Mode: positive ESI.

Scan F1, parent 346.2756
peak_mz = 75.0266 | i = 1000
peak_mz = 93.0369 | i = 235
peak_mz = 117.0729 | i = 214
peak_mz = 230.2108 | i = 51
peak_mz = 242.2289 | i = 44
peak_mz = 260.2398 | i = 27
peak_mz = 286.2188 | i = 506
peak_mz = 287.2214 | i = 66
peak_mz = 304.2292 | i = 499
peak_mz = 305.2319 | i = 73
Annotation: Neutral losses: C3H6 to 304.2292. Tentative formulas, best first: C19H40NO2S+ (82% of fragment height). It comes off at 633 s.

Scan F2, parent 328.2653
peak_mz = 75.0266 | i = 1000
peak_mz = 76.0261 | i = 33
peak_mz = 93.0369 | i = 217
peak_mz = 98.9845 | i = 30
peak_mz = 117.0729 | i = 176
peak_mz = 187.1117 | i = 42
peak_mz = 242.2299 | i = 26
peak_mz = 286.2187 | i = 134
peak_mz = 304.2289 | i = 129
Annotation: Neutral losses: C3H6 to 286.2187. Tentative formulas, best first: C19H38NOS+ (68% of fragment height). It comes off at 634 s.

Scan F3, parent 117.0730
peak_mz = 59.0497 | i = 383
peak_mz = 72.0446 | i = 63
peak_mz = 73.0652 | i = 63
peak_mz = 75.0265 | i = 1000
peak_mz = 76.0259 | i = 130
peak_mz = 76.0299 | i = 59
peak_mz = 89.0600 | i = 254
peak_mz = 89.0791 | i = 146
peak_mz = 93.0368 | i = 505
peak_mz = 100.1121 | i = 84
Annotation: Neutral losses: CO to 89.0791, C3H6 to 75.0265. It comes off at 634 s.

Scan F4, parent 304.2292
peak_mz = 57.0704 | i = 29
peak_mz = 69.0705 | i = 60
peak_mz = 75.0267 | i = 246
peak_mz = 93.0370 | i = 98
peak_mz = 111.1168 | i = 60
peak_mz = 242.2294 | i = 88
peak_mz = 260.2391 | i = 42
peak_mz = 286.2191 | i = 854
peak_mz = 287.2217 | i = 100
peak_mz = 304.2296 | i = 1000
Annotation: Neutral losses: H2O to 286.2191. Tentative formulas, best first: C16H34NO2S+ (75% of fragment height). Top candidate: [M+H]+ of C16H33NO2S. If C16H34NO2S+: fragment formulas: 286.2191 C16H32NOS+, 111.1168 C8H15+, 93.0370 C3H9OS+, 75.0267 C3H7S+, 69.0705 C5H9+. It comes off at 634 s.

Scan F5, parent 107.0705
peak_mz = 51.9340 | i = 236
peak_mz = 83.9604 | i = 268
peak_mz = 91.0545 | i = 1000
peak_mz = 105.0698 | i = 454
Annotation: Best ion formula, uncertain: C4H11O3+. This scan alone may not settle the call. Some main peaks are unassigned, so the spectrum may be mixed. It comes off at 634 s.

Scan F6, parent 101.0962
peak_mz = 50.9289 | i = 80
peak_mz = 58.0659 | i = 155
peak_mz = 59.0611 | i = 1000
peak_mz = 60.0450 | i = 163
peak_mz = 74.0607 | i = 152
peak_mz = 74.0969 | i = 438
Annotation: Best ion formula, uncertain: C6H13O+. This scan alone may not settle the call. Some main peaks are unassigned, so the spectrum may be mixed. It comes off at 636 s.

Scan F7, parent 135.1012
peak_mz = 73.0653 | i = 1000 | annotation = C4H9O+ (*CCOCC)
peak_mz = 89.0600 | i = 198 | annotation = C4H9O2+ (loss of C2H6O)
Annotation: [M+H]+ of C6H14O3, probably 2-(2-Ethoxyethoxy)ethanol, CCOCCOCCO. Estimated probability 0.80. It comes off at 637 s.
Structure candidates for C6H14O3 [M+H]+, most likely first: 2-(2-Ethoxyethoxy)ethanol, CCOCCOCCO 80% | none of these 20%

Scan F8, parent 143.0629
peak_mz = 55.0550 | i = 149 | annotation = C4H7+ (loss of C2H4N2S)
peak_mz = 69.0453 | i = 443 | annotation = C3H5N2+ (loss of C3H6S)
peak_mz = 69.0705 | i = 62 | annotation = C5H9+ (loss of CH2N2S)
peak_mz = 71.0495 | i = 48
peak_mz = 75.0266 | i = 148 | annotation = C3H7S+ (loss of C3H4N2)
peak_mz = 83.0860 | i = 155 | annotation = C6H11+ (loss of N2S)
peak_mz = 97.1015 | i = 244
peak_mz = 107.0856 | i = 50
peak_mz = 125.0963 | i = 135
peak_mz = 143.0632 | i = 1000 | annotation = precursor
Annotation: C6H11N2S+; most likely C6H10N2S as [M+H]+. No structure assigned. This scan alone may not settle the call. Estimated probability 0.83. It comes off at 640 s.
Structure candidates for C6H10N2S [M+H]+, most likely first: 3-imidazol-1-ylpropane-1-thiol, SCCCn1ccnc1 34% | none of these 66%

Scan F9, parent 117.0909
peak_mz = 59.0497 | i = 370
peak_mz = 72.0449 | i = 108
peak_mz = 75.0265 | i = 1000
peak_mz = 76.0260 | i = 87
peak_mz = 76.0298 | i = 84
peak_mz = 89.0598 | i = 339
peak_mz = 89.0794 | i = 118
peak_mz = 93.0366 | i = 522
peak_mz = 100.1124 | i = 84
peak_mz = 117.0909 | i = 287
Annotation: The ion is C6H13O2+. This scan alone may not settle the call. Some main peaks are unassigned, so the spectrum may be mixed. It comes off at 641 s.

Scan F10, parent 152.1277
peak_mz = 59.0498 | i = 135 | annotation = C3H7O+ (loss of C3H11NO2)
peak_mz = 73.0653 | i = 1000 | annotation = C4H9O+ (loss of C2H9NO2)
peak_mz = 88.0046 | i = 198
peak_mz = 89.0021 | i = 68
peak_mz = 89.0601 | i = 493 | annotation = C4H9O2+ (loss of C2H9NO)
peak_mz = 97.0099 | i = 82
peak_mz = 115.9641 | i = 142
peak_mz = 117.0912 | i = 152 | annotation = C6H13O2+ (loss of H2O + NH3)
peak_mz = 133.9747 | i = 102
peak_mz = 135.1015 | i = 337 | annotation = C6H15O3+ (loss of NH3)
Annotation: [M+NH4]+ of C6H14O3; best candidate, uncertain: 2-(2-Ethoxyethoxy)ethanol, CCOCCOCCO. Likely class: Organooxygen compounds. Estimated probability 0.65. It comes off at 642 s.
Structure candidates for C6H14O3 [M+NH4]+, most likely first: 2-(2-Ethoxyethoxy)ethanol, CCOCCOCCO 65% | none of these 35%

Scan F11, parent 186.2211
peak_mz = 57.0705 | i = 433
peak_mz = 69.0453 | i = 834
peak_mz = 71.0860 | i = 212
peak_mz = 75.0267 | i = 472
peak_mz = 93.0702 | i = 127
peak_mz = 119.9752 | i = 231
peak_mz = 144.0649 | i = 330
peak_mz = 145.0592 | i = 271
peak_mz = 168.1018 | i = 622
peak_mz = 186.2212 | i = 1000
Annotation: Best ion formula, uncertain: C12H28N+. This scan alone may not settle the call. Some main peaks are unassigned, so the spectrum may be mixed. It comes off at 644 s.

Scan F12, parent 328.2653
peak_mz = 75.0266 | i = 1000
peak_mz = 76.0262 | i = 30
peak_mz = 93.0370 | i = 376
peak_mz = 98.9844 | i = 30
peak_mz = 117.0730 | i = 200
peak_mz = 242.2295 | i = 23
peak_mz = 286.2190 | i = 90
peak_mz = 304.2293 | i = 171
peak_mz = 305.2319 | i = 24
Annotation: Tentative formulas, best first: C19H38NOS+ (65% of fragment height). It comes off at 644 s.

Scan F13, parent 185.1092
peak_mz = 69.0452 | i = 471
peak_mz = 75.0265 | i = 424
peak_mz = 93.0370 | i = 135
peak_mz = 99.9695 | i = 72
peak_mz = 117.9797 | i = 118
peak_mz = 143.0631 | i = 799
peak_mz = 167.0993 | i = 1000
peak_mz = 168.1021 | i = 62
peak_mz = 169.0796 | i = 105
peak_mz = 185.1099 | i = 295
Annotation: Neutral losses: H2O to 167.0993, C3H6 to 143.0631. It comes off at 645 s.

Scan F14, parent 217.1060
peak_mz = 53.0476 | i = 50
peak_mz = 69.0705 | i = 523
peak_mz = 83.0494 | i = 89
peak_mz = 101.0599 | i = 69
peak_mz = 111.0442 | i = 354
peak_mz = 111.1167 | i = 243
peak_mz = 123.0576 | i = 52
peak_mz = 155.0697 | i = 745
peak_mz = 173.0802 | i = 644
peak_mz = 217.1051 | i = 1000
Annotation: Tentative formulas, best first: C10H17O5+ (90% of fragment height). Top candidate: [M+H]+ of C10H16O5. If C10H17O5+: fragments: 173.0802 C8H13O4+, 155.0697 C8H11O3+, 111.1167 C8H15+, 111.0442 C6H7O2+, 101.0599 C5H9O2+, 83.0494 C5H7O+, 69.0705 C5H9+. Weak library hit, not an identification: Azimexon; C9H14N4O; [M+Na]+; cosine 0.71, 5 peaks. It comes off at 646 s.

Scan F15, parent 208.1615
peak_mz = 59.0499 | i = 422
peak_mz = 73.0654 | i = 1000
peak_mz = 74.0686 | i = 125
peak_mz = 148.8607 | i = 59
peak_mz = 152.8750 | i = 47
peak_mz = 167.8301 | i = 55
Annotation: C10H23O4+; most likely C10H22O4 as [M+H]+. No structure assigned. What was isolated is the M+1 isotope of that ion. Estimated probability 0.76. It comes off at 646 s.

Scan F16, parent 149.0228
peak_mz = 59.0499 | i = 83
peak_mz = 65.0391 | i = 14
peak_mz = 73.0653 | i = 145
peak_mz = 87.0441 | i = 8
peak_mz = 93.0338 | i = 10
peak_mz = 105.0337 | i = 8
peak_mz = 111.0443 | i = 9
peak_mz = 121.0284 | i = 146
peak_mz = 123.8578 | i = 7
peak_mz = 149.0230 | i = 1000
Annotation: The ion is C8H5O3+. Possibly formed in the source. It comes off at 648 s.

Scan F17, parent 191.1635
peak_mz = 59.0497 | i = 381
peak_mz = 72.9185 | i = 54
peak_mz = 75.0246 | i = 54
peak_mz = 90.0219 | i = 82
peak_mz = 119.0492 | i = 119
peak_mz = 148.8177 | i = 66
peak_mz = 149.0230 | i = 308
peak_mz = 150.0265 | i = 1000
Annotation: Best ion formula, uncertain: C10H23O3+. Some main peaks are unassigned, so the spectrum may be mixed. It comes off at 651 s.

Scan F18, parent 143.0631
peak_mz = 55.0549 | i = 216 | annotation = C4H7+ (loss of C2H4N2S)
peak_mz = 69.0452 | i = 532 | annotation = C3H5N2+ (loss of C3H6S)
peak_mz = 69.0705 | i = 62 | annotation = C5H9+ (loss of CH2N2S)
peak_mz = 71.0499 | i = 62
peak_mz = 75.0266 | i = 211 | annotation = C3H7S+ (loss of C3H4N2)
peak_mz = 83.0859 | i = 94 | annotation = C6H11+ (loss of N2S)
peak_mz = 97.1014 | i = 214
peak_mz = 125.0959 | i = 89
peak_mz = 139.8554 | i = 54
peak_mz = 143.0633 | i = 1000 | annotation = precursor
Annotation: Best ion formula, uncertain: C6H11N2S+. The call may need more than this one scan. Estimated probability 0.74. It comes off at 651 s.
Structure candidates for C6H10N2S [M+H]+, most likely first: 3-imidazol-1-ylpropane-1-thiol, SCCCn1ccnc1 26% | none of these 74%

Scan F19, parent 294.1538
peak_mz = 105.0186 | i = 24
peak_mz = 111.0080 | i = 33
peak_mz = 115.0393 | i = 155 | annotation = C5H7O3+ (loss of C7H17NO4)
peak_mz = 129.0182 | i = 138 | annotation = C5H5O4+ (loss of C7H19NO3)
peak_mz = 133.0496 | i = 68 | annotation = C5H9O4+ (loss of C7H15NO3)
peak_mz = 148.8172 | i = 21
peak_mz = 157.0492 | i = 1000 | annotation = C7H9O4+ (loss of C5H15NO3)
peak_mz = 158.0531 | i = 63
peak_mz = 171.1383 | i = 22
peak_mz = 263.0070 | i = 22
Annotation: [M+NH4]+ of C12H20O7, probably Triethyl citrate, CCOC(=O)CC(O)(CC(=O)OCC)C(=O)OCC. Likely class: Carboxylic acids and derivatives. Estimated probability 0.87. It comes off at 652 s.
Structure candidates for C12H20O7 [M+NH4]+, most likely first: Triethyl citrate, CCOC(=O)CC(O)(CC(=O)OCC)C(=O)OCC 87% | none of these 13%

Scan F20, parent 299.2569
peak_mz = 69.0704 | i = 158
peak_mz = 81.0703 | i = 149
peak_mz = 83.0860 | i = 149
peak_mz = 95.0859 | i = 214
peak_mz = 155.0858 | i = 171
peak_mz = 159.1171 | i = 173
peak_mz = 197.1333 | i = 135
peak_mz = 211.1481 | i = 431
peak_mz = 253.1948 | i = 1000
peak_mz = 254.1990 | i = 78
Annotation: Best ion formula, uncertain: C18H35O3+. Some main peaks are unassigned, so the spectrum may be mixed. It comes off at 653 s.

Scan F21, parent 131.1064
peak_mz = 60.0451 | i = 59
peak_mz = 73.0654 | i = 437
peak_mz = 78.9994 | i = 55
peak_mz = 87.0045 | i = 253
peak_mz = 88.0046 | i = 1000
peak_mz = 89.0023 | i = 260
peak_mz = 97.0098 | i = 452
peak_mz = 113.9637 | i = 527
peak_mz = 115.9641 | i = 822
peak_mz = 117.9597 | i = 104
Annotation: C7H15O2+; most likely C7H14O2 as [M+H]+. No structure assigned. Some main peaks are unassigned, so the spectrum may be mixed. It comes off at 653 s.

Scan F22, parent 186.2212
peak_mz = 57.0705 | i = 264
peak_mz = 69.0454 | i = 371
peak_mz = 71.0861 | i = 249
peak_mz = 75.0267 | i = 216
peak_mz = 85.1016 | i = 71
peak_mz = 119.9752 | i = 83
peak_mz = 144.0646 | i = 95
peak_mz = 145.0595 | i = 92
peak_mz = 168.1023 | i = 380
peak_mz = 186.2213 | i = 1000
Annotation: The ion is C12H28N+. It comes off at 654 s.

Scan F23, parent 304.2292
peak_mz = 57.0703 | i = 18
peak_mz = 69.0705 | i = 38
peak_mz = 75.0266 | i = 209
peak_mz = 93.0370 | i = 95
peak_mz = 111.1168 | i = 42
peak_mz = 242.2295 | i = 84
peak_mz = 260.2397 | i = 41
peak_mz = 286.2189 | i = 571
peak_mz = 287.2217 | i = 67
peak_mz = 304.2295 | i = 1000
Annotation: Neutral losses: H2O to 286.2189. Tentative formulas, best first: C16H34NO2S+ (80% of fragment height). Top candidate: [M+H]+ of C16H33NO2S. If C16H34NO2S+: main product ions: 286.2189 C16H32NOS+, 260.2397 C15H34NS+, 111.1168 C8H15+, 93.0370 C3H9OS+, 75.0266 C3H7S+, 69.0705 C5H9+. It comes off at 656 s.

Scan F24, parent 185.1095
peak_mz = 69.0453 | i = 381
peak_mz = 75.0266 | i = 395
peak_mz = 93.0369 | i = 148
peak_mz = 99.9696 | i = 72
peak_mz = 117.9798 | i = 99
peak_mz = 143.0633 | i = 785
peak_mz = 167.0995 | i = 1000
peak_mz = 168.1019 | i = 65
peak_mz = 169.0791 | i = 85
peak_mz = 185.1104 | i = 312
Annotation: Neutral losses: H2O to 167.0995, C3H6 to 143.0633. Low-mass fragments fit 69.0453 C3H5N2+. It comes off at 656 s.

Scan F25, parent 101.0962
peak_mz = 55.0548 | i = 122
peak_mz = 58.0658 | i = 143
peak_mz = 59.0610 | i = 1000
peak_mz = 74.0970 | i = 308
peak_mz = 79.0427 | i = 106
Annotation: Best ion formula, uncertain: C6H13O+. This scan alone may not settle the call. Some main peaks are unassigned, so the spectrum may be mixed. It comes off at 657 s.

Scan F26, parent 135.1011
peak_mz = 59.0497 | i = 26
peak_mz = 73.0653 | i = 1000 | annotation = C4H9O+ (*CCOCC)
peak_mz = 74.0685 | i = 27
peak_mz = 89.0598 | i = 193 | annotation = C4H9O2+ (loss of C2H6O)
peak_mz = 117.0916 | i = 22
Annotation: [M+H]+ of C6H14O3, probably 2-(2-Ethoxyethoxy)ethanol, CCOCCOCCO. Likely class: Organooxygen compounds. Estimated probability 0.80. It comes off at 658 s.
Structure candidates for C6H14O3 [M+H]+, most likely first: 2-(2-Ethoxyethoxy)ethanol, CCOCCOCCO 80% | none of these 20%

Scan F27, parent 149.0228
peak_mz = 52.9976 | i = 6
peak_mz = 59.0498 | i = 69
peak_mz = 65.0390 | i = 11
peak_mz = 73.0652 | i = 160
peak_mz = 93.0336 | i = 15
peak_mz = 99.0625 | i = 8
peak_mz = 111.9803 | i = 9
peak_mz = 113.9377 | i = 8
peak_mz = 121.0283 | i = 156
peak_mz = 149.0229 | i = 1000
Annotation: The ion is C8H5O3+. It comes off at 658 s.

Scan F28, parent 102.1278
peak_mz = 58.0657 | i = 18 | annotation = C3H8N+ (loss of C3H8)
peak_mz = 60.0448 | i = 13
peak_mz = 74.0605 | i = 27
peak_mz = 74.0969 | i = 152 | annotation = C4H12N+ (loss of C2H4)
peak_mz = 102.1278 | i = 1000 | annotation = precursor
Annotation: [M+H]+ of C6H15N, probably Triethylamine, CCN(CC)CC. Likely class: Organonitrogen compounds. Estimated probability 0.81. It comes off at 660 s.
Structure candidates for C6H15N [M+H]+, most likely first: Triethylamine, CCN(CC)CC 81% | none of these 19%

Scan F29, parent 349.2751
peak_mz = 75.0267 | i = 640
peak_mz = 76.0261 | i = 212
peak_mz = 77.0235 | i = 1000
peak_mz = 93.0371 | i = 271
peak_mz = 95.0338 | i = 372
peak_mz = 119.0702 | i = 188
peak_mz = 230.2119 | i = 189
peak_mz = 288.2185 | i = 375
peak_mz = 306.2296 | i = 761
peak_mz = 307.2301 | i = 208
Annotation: Low-mass fragments fit 119.0702 C5H11O3+, 77.0235 C2H5O3+. It comes off at 661 s.

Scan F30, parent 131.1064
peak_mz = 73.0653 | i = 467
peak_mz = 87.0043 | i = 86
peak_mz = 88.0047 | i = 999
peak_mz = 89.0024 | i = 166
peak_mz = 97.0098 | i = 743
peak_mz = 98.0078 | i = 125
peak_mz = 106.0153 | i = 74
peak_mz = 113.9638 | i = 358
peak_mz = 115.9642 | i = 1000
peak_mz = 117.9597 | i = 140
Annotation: C7H15O2+; most likely C7H14O2 as [M+H]+. No structure assigned. Some main peaks are unassigned, so the spectrum may be mixed. It comes off at 664 s.

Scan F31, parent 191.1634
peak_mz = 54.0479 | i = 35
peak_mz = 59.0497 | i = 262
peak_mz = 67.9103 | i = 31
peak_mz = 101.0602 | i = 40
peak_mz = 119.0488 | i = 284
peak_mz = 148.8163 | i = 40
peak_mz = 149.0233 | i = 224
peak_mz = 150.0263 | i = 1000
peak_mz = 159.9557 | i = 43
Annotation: Best ion formula, uncertain: C10H23O3+. Some main peaks are unassigned, so the spectrum may be mixed. It comes off at 664 s.

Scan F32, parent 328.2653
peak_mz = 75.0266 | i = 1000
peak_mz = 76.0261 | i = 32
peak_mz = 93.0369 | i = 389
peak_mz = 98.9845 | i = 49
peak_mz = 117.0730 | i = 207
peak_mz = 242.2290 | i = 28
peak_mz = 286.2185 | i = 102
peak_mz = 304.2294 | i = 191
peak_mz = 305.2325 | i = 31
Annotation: Neutral losses: C3H6 to 286.2185. Tentative formulas, best first: C19H38NOS+ (65% of fragment height). It comes off at 665 s.

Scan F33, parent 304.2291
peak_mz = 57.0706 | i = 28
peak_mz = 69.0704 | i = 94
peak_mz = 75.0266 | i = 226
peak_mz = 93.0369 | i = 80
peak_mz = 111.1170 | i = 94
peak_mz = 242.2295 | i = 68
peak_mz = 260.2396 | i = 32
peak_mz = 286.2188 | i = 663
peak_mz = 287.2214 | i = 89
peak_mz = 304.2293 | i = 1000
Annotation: Neutral losses: H2O to 286.2188. Low-mass fragments fit 111.1170 C8H15+, 69.0704 C5H9+. Tentative formulas, best first: C16H34NO2S+ (83% of fragment height). It comes off at 666 s.

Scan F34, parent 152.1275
peak_mz = 59.0498 | i = 131 | annotation = C3H7O+ (loss of C3H11NO2)
peak_mz = 73.0654 | i = 1000 | annotation = C4H9O+ (loss of C2H9NO2)
peak_mz = 88.0046 | i = 169
peak_mz = 89.0601 | i = 451 | annotation = C4H9O2+ (loss of C2H9NO)
peak_mz = 97.0098 | i = 58
peak_mz = 100.0143 | i = 37
peak_mz = 115.9641 | i = 165
peak_mz = 117.0908 | i = 185 | annotation = C6H13O2+ (loss of H2O + NH3)
peak_mz = 133.9744 | i = 47
peak_mz = 135.1013 | i = 380 | annotation = C6H15O3+ (loss of NH3)
Annotation: [M+NH4]+ of C6H14O3; best candidate, uncertain: 2-(2-Ethoxyethoxy)ethanol, CCOCCOCCO. Estimated probability 0.64. It comes off at 666 s.
Structure candidates for C6H14O3 [M+NH4]+, most likely first: 2-(2-Ethoxyethoxy)ethanol, CCOCCOCCO 64% | none of these 36%

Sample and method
Listed for the study as a whole: Bacteria, Fungi
MS platform: Q Exactive Plus
This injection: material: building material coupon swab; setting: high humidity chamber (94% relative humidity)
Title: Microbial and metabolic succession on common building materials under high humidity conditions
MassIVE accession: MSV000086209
